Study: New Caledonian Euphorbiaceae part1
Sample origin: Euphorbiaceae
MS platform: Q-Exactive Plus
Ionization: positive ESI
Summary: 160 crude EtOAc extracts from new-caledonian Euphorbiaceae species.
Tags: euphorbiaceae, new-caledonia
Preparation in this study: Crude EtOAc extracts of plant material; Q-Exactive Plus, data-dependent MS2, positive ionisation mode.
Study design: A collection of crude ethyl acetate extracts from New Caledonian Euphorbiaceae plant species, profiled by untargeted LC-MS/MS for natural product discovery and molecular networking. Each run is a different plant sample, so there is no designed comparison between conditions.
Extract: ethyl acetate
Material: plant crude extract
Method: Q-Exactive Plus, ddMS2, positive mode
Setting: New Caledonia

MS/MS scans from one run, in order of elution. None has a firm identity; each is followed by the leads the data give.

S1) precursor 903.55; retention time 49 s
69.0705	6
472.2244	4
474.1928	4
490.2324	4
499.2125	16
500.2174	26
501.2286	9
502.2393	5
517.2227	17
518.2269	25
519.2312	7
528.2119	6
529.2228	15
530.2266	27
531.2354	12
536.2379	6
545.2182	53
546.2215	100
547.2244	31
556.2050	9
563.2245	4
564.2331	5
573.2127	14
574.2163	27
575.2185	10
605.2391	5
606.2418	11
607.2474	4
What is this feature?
Tentative composition C55H73N4O7+. The selected precursor is its M+2 isotope peak.

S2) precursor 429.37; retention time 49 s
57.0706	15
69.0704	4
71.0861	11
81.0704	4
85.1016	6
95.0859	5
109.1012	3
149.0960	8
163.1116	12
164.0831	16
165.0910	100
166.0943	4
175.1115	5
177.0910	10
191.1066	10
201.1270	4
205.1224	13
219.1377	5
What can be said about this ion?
Low-mass fragments fit 85.1016 C6H13+, 71.0861 C5H11+, 57.0706 C4H9+.

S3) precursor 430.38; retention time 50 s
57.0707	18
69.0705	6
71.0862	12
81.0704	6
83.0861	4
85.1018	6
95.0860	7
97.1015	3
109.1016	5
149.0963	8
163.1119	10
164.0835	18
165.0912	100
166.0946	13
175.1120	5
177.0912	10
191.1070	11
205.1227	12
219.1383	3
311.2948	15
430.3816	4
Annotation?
Low-mass fragments fit 163.1119 C11H15O+, 149.0963 C10H13O+, 95.0860 C7H11+, 85.1018 C6H13+, 81.0704 C6H9+, 71.0862 C5H11+, 69.0705 C5H9+, 57.0707 C4H9+. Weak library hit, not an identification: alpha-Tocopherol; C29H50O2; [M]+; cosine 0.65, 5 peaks.

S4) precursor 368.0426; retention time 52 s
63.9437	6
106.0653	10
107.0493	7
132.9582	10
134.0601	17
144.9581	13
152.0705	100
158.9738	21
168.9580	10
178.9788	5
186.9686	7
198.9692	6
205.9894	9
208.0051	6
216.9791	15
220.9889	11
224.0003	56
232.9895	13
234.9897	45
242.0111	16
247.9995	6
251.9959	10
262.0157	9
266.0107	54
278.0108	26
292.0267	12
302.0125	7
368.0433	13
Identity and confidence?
Probably not a sample metabolite as such: iron adduct ion, FeC14H18NO7+. Confidence 0.77.

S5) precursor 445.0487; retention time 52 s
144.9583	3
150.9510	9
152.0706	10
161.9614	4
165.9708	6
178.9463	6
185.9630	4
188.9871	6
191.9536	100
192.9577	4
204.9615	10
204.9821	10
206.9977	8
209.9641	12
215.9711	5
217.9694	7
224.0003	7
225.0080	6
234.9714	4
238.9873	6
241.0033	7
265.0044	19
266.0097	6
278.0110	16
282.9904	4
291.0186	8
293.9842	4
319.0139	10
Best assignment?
Likely inorganic or metal-containing ion. Confidence 0.80.

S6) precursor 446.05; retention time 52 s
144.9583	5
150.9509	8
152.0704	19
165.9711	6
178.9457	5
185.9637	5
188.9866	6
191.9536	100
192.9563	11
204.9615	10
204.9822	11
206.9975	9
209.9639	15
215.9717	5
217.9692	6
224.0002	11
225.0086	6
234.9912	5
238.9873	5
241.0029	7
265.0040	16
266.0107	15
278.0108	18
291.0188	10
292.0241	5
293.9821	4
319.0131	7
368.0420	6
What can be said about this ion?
Likely inorganic or metal-containing ion. Confidence 0.80.

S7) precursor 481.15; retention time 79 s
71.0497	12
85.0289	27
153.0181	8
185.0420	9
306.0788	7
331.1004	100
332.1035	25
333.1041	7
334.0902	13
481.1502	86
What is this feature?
Low-mass fragments fit 85.0289 C4H5O2+, 71.0497 C4H7O+.

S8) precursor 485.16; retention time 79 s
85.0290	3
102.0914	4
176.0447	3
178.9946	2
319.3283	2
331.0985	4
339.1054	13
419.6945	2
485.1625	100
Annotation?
Low-mass fragments fit 102.0914 C5H12NO+, 85.0290 C4H5O2+.

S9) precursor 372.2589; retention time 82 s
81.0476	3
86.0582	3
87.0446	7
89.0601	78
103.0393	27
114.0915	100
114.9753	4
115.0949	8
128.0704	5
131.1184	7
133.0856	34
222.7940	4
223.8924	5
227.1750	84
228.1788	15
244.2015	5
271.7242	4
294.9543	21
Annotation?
Low-mass fragments fit 131.1184 C6H15N2O+, 114.0915 C6H12NO+, 103.0393 C4H7O3+, 89.0601 C4H9O2+, 87.0446 C4H7O2+.

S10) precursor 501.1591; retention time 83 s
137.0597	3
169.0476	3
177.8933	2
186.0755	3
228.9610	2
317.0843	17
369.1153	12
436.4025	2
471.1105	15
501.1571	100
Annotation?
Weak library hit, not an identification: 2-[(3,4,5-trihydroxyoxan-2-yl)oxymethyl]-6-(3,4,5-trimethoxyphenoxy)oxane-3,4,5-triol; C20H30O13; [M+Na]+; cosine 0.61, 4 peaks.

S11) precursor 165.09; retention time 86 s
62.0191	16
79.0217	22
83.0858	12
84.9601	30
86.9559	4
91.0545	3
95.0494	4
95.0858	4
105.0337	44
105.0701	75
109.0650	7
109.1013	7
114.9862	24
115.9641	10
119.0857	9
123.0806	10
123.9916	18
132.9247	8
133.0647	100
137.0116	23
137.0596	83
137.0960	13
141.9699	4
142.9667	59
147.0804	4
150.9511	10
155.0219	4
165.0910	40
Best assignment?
Low-mass fragments fit 123.0806 C8H11O+, 119.0857 C9H11+, 109.1013 C8H13+, 109.0650 C7H9O+, 105.0701 C8H9+, 83.0858 C6H11+.

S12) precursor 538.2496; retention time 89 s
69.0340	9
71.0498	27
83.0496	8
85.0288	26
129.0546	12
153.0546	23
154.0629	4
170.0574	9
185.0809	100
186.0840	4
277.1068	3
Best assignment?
Low-mass fragments fit 85.0288 C4H5O2+, 83.0496 C5H7O+, 71.0498 C4H7O+, 69.0340 C4H5O+.

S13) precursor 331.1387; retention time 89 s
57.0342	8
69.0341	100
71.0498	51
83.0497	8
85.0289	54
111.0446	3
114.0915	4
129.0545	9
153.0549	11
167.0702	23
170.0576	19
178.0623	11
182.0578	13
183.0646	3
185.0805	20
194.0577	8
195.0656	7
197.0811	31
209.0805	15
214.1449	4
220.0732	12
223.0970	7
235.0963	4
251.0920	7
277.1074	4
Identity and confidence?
Low-mass fragments fit 153.0549 C8H9O3+, 85.0289 C4H5O2+, 83.0497 C5H7O+, 71.0498 C4H7O+, 69.0341 C4H5O+, 57.0342 C3H5O+.

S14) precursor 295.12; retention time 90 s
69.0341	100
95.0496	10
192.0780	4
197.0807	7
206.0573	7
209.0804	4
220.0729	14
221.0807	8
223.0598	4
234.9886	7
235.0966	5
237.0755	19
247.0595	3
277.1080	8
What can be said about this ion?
Likely metal adduct ion. Confidence 0.56.

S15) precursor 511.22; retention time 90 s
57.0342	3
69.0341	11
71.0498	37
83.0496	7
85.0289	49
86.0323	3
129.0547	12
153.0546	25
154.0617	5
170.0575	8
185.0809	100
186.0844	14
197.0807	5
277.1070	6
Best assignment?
Tentative composition C21H36NO13+. The selected precursor is its M+1 isotope peak. Confidence 0.72.

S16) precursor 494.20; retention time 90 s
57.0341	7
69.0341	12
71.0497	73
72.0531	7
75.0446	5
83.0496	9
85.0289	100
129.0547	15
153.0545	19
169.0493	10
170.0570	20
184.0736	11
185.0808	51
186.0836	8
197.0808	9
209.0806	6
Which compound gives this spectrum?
Low-mass fragments fit 129.0547 C6H9O3+, 85.0289 C4H5O2+, 83.0496 C5H7O+, 71.0497 C4H7O+, 69.0341 C4H5O+, 57.0341 C3H5O+.

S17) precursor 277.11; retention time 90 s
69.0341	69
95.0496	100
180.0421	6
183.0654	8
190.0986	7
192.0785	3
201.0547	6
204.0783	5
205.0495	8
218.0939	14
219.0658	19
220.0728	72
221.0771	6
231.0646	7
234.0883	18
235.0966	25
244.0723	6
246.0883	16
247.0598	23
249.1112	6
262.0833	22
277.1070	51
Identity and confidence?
Low-mass fragments fit 95.0496 C6H7O+, 69.0341 C4H5O+.

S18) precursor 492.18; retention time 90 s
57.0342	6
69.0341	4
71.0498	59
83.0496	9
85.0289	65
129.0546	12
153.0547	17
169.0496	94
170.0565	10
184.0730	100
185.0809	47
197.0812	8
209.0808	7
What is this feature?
Low-mass fragments fit 170.0565 C6H8N3O3+, 153.0547 C8H9O3+, 85.0289 C4H5O2+, 83.0496 C5H7O+, 71.0498 C4H7O+, 57.0342 C3H5O+.

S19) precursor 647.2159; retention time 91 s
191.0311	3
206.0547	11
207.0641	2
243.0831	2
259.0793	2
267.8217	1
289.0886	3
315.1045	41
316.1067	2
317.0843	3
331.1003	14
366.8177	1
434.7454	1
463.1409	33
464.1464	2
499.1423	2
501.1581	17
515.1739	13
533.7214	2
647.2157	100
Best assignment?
Not annotated.
